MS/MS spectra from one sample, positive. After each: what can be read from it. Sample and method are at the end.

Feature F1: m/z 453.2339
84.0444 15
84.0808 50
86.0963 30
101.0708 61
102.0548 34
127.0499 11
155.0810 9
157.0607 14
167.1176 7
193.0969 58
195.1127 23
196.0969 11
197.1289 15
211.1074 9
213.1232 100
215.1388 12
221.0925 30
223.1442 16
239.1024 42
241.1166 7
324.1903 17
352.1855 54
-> Precursor loses C5H7NO3 to 324.1903. Low-mass fragments fit 157.0607 C6H9N2O3+, 127.0499 C5H7N2O2+, 102.0548 C4H8NO2+, 101.0708 C4H9N2O+, 86.0963 C5H12N+, 84.0808 C5H10N+, 84.0444 C4H6NO+. Tentative formulas, best first: C21H33N4O7+, score 0.26. Retention time: 2.9 min.

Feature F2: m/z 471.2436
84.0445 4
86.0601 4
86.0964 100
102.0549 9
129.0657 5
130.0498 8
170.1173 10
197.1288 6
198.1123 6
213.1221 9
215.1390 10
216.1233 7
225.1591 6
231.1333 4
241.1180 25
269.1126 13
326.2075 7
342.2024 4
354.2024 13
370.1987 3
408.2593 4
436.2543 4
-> Low-mass fragments fit 170.1173 C9H16NO2+, 130.0498 C5H8NO3+, 102.0549 C4H8NO2+, 86.0964 C5H12N+. Retention time: 2.9 min.

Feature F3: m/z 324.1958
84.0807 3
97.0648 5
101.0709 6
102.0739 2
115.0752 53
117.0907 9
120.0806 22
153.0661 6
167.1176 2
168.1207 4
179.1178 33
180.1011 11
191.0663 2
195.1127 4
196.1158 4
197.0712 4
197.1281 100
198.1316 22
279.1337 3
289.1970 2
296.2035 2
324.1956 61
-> Low-mass fragments fit 120.0806 C8H10N+, 117.0907 C6H13O2+, 115.0752 C6H11O2+, 101.0709 C4H9N2O+, 97.0648 C6H9O+. Retention time: 2.9 min.

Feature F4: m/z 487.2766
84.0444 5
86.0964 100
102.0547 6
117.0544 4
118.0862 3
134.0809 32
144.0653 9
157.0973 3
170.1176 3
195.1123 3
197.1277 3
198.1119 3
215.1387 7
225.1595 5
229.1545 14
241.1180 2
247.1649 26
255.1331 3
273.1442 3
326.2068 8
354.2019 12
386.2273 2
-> Tentative composition C22H39N4O8+. Estimated probability 0.60. Retention time: 3.0 min.
Fragment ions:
354.2019: C17H28N3O5+ loss of C5H11NO3
326.2068: C16H28N3O4+ loss of C6H11NO4
247.1649: C11H23N2O4+
229.1545: C11H21N2O3+
225.1595: C12H21N2O2+
215.1387: C10H19N2O3+
144.0653: C6H10NO3+
134.0809: C5H12NO3+
117.0544: C5H9O3+
102.0547: C4H8NO2+
86.0964: C5H12N+
84.0444: C4H6NO+
Structure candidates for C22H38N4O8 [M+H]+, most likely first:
CCC(C)C(NC(=O)C(CCC(=O)O)NC(=O)C(N)CC(C)C)C(=O)N1CC(O)CC1C(=O)O (in silico) 0.11
other 0.89

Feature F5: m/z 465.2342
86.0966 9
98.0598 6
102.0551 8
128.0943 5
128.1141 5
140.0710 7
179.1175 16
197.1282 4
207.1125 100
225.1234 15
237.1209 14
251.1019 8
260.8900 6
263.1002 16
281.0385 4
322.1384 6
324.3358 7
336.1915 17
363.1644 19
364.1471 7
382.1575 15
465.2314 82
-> Precursor loses C5H7NO3 to 336.1915. Low-mass fragments fit 140.0710 C7H10NO2+, 102.0551 C4H8NO2+, 98.0598 C5H8NO+, 86.0966 C5H12N+. Retention time: 3.0 min.

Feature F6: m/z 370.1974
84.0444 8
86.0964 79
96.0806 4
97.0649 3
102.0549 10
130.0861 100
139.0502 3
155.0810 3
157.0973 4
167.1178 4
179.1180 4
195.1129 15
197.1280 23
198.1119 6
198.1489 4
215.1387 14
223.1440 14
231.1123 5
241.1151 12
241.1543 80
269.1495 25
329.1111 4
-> Tentative composition C17H28N3O6+. This ion alone may not settle the call. Estimated probability 0.73. Retention time: 3.0 min.
Fragment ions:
269.1495: C13H21N2O4+ loss of C4H7NO2
241.1543: C12H21N2O3+ loss of C5H7NO3
223.1440: C12H19N2O2+ loss of C5H9NO4
215.1387: C10H19N2O3+ loss of C7H9NO3
198.1489: C11H20NO2+ loss of C6H8N2O4
198.1119: C10H16NO3+ loss of C7H12N2O3
197.1280: C10H17N2O2+ loss of C7H11NO4
195.1129: C10H15N2O2+ loss of C7H13NO4
179.1180: C10H15N2O+ loss of C7H13NO5
157.0973: C7H13N2O2+
130.0861: C6H12NO2+
102.0549: C4H8NO2+
96.0806: C6H10N+
86.0964: C5H12N+
84.0444: C4H6NO+

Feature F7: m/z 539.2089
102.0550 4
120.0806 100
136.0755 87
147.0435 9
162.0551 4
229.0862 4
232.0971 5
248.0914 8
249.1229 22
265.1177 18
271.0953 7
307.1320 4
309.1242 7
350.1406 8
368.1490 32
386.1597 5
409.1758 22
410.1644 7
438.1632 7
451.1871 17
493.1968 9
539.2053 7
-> Low-mass fragments fit 136.0755 C8H10NO+, 120.0806 C8H10N+. Retention time: 3.0 min.

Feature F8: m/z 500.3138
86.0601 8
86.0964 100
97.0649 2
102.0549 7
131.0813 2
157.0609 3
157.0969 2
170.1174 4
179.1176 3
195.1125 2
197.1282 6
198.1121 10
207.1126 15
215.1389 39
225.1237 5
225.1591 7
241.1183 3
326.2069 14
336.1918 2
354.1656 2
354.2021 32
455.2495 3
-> Low-mass fragments fit 102.0549 C4H8NO2+, 86.0964 C5H12N+, 86.0601 C4H8NO+. Retention time: 3.0 min.

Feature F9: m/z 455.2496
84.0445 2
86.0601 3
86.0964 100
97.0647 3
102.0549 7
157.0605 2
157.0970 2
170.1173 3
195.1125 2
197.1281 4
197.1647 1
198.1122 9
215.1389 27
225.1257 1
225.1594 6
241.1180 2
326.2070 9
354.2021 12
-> Tentative composition C21H35N4O7+. Estimated probability 0.65. Retention time: 3.0 min.
Fragment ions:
354.2021: C17H28N3O5+ loss of C4H7NO2
326.2070: C16H28N3O4+ loss of C5H7NO3
225.1594: C12H21N2O2+
215.1389: C10H19N2O3+
198.1122: C10H16NO3+
102.0549: C4H8NO2+
86.0964: C5H12N+

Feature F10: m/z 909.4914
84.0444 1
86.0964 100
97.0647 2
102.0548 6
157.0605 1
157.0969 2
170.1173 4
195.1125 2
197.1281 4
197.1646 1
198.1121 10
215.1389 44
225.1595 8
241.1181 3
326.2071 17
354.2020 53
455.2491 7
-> Low-mass fragments fit 102.0548 C4H8NO2+, 86.0964 C5H12N+. Retention time: 3.0 min.

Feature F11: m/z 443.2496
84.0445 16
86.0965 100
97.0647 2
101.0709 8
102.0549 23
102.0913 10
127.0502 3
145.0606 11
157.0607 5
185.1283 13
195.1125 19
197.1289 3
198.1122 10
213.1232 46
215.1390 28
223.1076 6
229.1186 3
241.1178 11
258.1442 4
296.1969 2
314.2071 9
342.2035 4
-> Tentative composition C20H35N4O7+. Estimated probability 0.60. Retention time: 3.0 min.
Fragment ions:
314.2071: C15H28N3O4+ loss of C5H7NO3
258.1442: C11H20N3O4+ loss of C9H15NO3
241.1178: C11H17N2O4+
223.1076: C11H15N2O3+
215.1390: C10H19N2O3+
213.1232: C10H17N2O3+
198.1122: C10H16NO3+
195.1125: C10H15N2O2+
185.1283: C9H17N2O2+
157.0607: C6H9N2O3+
145.0606: C5H9N2O3+
102.0913: C5H12NO+
102.0549: C4H8NO2+
101.0709: C4H9N2O+
86.0965: C5H12N+
84.0445: C4H6NO+

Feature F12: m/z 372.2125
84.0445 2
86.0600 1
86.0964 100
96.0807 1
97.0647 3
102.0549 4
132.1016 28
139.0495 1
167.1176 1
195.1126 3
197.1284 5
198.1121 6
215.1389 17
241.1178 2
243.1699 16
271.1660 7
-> Tentative composition C17H30N3O6+. Estimated probability 0.72. Retention time: 3.1 min.
Fragment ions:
271.1660: C13H23N2O4+ loss of C4H7NO2
243.1699: C12H23N2O3+ loss of C5H7NO3
215.1389: C10H19N2O3+ loss of C7H11NO3
198.1121: C10H16NO3+ loss of C7H14N2O3
197.1284: C10H17N2O2+ loss of C7H13NO4
132.1016: C6H14NO2+
86.0964: C5H12N+

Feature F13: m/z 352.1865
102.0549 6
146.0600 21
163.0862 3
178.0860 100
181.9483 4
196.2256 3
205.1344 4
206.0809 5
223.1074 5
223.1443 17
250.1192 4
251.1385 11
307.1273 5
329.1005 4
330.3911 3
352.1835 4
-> Tentative composition C17H26N3O5+. Estimated probability 0.81. Retention time: 3.1 min.
Fragment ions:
352.1835: precursor
307.1273: C15H19N2O5+ loss of C2H7N
251.1385: C13H19N2O3+ loss of C4H7NO2
223.1443: C12H19N2O2+ loss of C5H7NO3
223.1074: C11H15N2O3+ loss of C6H11NO2
206.0809: C11H12NO3+ loss of C6H14N2O2
178.0860: C10H12NO2+ loss of C7H14N2O3
146.0600: C9H8NO+
102.0549: C4H8NO2+

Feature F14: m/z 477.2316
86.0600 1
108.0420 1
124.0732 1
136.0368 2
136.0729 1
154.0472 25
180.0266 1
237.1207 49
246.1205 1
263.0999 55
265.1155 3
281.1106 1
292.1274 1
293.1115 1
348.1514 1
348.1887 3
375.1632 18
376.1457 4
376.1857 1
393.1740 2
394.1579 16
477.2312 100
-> Tentative composition C21H34N4NaO7+. Estimated probability 0.75. Retention time: 3.1 min.
Fragment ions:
477.2312: precursor
394.1579: C16H25N3NaO7+ loss of C5H9N
375.1632: C16H24N4NaO5+ loss of C5H10O2
348.1887: C16H27N3NaO4+ loss of C5H7NO3
265.1155: C11H18N2NaO4+
263.0999: C11H16N2NaO4+
237.1207: C10H18N2NaO3+
154.0472: C5H9NNaO3+
Structure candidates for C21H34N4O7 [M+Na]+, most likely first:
CCOC(=O)C1CCCN1C(=O)C(C)NC(=O)NC(C)C(=O)N1CCCC1C(=O)OCC 0.12
other 0.88

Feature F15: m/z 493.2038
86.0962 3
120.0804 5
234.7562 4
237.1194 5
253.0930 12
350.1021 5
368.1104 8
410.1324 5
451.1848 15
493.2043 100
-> Low-mass fragments fit 120.0804 C8H10N+, 86.0962 C5H12N+. Retention time: 3.1 min.

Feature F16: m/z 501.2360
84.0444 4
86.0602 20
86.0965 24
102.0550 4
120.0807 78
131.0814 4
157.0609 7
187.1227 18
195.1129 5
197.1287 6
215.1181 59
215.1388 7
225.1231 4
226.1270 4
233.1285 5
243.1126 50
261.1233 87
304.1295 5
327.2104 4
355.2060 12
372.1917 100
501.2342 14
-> Tentative composition C25H33N4O7+. This ion alone may not settle the call. Estimated probability 0.57. Retention time: 3.1 min.
Fragment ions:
501.2342: precursor
372.1917: C20H26N3O4+ loss of C5H7NO3
304.1295: C15H18N3O4+ loss of C10H15NO3
261.1233: C14H17N2O3+
243.1126: C14H15N2O2+
233.1285: C13H17N2O2+
215.1388: C10H19N2O3+
215.1181: C13H15N2O+
197.1287: C10H17N2O2+
195.1129: C10H15N2O2+
187.1227: C12H15N2+
157.0609: C6H9N2O3+
131.0814: C5H11N2O2+
120.0807: C8H10N+
102.0550: C4H8NO2+
86.0965: C5H12N+
86.0602: C4H8NO+
84.0444: C4H6NO+

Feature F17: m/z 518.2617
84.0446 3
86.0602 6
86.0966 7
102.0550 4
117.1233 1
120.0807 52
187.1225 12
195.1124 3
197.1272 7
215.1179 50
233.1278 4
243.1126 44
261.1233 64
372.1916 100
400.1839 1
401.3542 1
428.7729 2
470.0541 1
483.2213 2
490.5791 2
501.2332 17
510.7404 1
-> Tentative composition C25H36N5O7+. Estimated probability 0.77. Retention time: 3.1 min.
Fragment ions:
501.2332: C25H33N4O7+ loss of NH3
372.1916: C20H26N3O4+ loss of C5H10N2O3
261.1233: C14H17N2O3+
243.1126: C14H15N2O2+
233.1278: C13H17N2O2+
215.1179: C13H15N2O+
187.1225: C12H15N2+
120.0807: C8H10N+
86.0966: C5H12N+
86.0602: C4H8NO+

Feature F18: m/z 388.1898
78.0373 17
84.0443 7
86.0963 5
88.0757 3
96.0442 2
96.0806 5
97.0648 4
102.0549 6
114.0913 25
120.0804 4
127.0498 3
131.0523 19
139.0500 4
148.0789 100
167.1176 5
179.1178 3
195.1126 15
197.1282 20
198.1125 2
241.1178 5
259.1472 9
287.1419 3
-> Tentative composition C17H30N3O5S+. Estimated probability 0.58. Retention time: 3.1 min.
Fragment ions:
259.1472: C12H23N2O2S+ loss of C5H7NO3
241.1178: C11H17N2O4+ loss of C6H13NOS
197.1282: C10H17N2O2+ loss of C7H13NO3S
195.1126: C10H15N2O2+ loss of C7H15NO3S
167.1176: C9H15N2O+
148.0789: C6H14NOS+
131.0523: C6H11OS+
120.0804: C8H10N+
114.0913: C6H12NO+
102.0549: C4H8NO2+
96.0806: C6H10N+
86.0963: C5H12N+
84.0443: C4H6NO+
78.0373: C2H8NS+

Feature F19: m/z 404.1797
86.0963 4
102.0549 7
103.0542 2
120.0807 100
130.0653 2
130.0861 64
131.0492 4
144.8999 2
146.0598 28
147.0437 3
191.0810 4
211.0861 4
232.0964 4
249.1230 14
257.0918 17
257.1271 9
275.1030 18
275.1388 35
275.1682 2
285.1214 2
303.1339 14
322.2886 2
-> Low-mass fragments fit 130.0861 C6H12NO2+, 120.0807 C8H10N+, 102.0549 C4H8NO2+. Retention time: 3.1 min.

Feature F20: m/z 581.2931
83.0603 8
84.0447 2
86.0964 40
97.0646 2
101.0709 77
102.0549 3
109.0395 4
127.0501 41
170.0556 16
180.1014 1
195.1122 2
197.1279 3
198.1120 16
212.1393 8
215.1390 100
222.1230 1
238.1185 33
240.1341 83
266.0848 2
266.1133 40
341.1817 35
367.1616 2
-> Low-mass fragments fit 170.0556 C6H8N3O3+, 127.0501 C5H7N2O2+, 101.0709 C4H9N2O+, 86.0964 C5H12N+, 83.0603 C4H7N2+. Tentative formulas, best first: C26H41N6O9+, score 0.12. Retention time: 3.1 min.

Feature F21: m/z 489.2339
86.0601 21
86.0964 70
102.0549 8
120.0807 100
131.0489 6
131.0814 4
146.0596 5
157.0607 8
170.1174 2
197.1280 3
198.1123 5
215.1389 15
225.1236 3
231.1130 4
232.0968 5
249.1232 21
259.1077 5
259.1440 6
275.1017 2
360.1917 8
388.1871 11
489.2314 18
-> Tentative composition C22H34N4NaO7+. This ion alone may not settle the call. Estimated probability 0.70. Retention time: 3.2 min.
Fragment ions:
489.2314: precursor
388.1871: C20H26N3O5+ loss of C2H8NNaO2
360.1917: C19H26N3O4+ loss of C3H8NNaO3
259.1440: C15H19N2O2+
259.1077: C14H15N2O3+
249.1232: C13H17N2O3+
232.0968: C13H14NO3+
231.1130: C13H15N2O2+
215.1389: C10H19N2O3+
198.1123: C10H16NO3+
157.0607: C6H9N2O3+
146.0596: C9H8NO+
131.0814: C5H11N2O2+
131.0489: C9H7O+
120.0807: C8H10N+
102.0549: C4H8NO2+
86.0964: C5H12N+
86.0601: C4H8NO+

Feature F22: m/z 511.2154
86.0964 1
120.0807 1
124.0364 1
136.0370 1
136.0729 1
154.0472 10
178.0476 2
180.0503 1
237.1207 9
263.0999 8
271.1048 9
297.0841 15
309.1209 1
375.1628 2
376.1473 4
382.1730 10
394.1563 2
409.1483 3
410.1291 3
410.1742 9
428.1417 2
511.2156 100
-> Tentative composition C24H32N4NaO7+. Estimated probability 0.51. Retention time: 3.2 min.
Fragment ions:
511.2156: precursor
428.1417: C19H23N3NaO7+ loss of C5H9N
409.1483: C19H22N4NaO5+ loss of C5H10O2
382.1730: C19H25N3NaO4+ loss of C5H7NO3
376.1473: C16H23N3NaO6+ loss of C8H9NO
375.1628: C16H24N4NaO5+ loss of C8H8O2
309.1209: C16H18N2NaO3+
297.0841: C14H14N2NaO4+
271.1048: C13H16N2NaO3+
263.0999: C11H16N2NaO4+
237.1207: C10H18N2NaO3+
180.0503: C5H10NO6+
178.0476: C7H9NNaO3+
154.0472: C5H9NNaO3+
136.0729: C6H11NNaO+
136.0370: C5H7NNaO2+
124.0364: C4H7NNaO2+
120.0807: C8H10N+
86.0964: C5H12N+

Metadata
Instrument: Q Exactive
Sample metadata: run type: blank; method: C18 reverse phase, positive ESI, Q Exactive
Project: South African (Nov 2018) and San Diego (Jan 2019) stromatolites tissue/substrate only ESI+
